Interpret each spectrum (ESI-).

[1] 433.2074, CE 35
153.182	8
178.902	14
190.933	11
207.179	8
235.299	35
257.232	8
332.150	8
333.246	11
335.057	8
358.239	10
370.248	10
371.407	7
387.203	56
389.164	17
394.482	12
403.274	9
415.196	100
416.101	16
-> Ion formula probably C20H33O10-. Retention time: 37.9 min.
Fragment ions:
  m/z 387.203 C19H31O8- (CH2O2 lost)
  m/z 415.196 C20H31O9- (H2O lost)

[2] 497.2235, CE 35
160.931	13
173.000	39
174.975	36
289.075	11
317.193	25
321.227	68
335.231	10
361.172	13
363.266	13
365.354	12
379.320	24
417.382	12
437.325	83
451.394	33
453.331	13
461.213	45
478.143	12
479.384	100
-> Ion formula probably C21H37O13-. This scan alone may not settle the call. Some main peaks are unassigned, so the spectrum may be mixed. Retention time: 37.9 min.

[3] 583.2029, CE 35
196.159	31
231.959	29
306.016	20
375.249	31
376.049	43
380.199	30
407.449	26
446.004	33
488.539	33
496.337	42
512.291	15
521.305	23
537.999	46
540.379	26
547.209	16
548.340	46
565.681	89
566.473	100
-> Ion formula probably C27H35O14-. This scan alone may not settle the call. Some main peaks are unassigned, so the spectrum may be mixed. Retention time: 37.9 min.

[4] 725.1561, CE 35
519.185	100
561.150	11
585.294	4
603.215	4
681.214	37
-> Ion formula probably C31H33O20-. This scan alone may not settle the call. Retention time: 37.9 min.

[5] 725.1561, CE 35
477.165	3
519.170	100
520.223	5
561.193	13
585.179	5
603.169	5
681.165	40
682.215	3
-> Ion formula probably C31H33O20-. This scan alone may not settle the call. Retention time: 38.0 min.

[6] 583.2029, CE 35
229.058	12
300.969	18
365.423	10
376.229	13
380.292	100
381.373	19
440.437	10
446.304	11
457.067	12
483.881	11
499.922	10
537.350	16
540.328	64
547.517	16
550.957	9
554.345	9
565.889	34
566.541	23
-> Ion formula probably C27H35O14-. Some main peaks are unassigned, so the spectrum may be mixed. Retention time: 38.0 min.

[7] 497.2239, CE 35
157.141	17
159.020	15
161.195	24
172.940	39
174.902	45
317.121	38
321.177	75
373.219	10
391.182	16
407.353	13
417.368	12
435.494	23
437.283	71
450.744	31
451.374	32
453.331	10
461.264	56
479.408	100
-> Ion formula probably C21H37O13-. This scan alone may not settle the call. Some main peaks are unassigned, so the spectrum may be mixed. Retention time: 38.0 min.

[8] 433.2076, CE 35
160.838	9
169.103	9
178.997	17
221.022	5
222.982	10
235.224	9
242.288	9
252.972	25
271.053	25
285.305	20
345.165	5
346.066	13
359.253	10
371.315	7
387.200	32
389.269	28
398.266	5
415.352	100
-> Ion formula probably C20H33O10-. Some main peaks are unassigned, so the spectrum may be mixed. The spectrum may be mixed. Retention time: 38.0 min.

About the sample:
Listed for the study as a whole: Petroselinum crispum, blank sample
Acquired on: LTQ-FT (Thermo Fisher Scientific)
Sample metadata: organism: Petroselinum crispum; cultivar: Paramount; tissue: shoot
Title: LC-MS analysis of parsley
Repository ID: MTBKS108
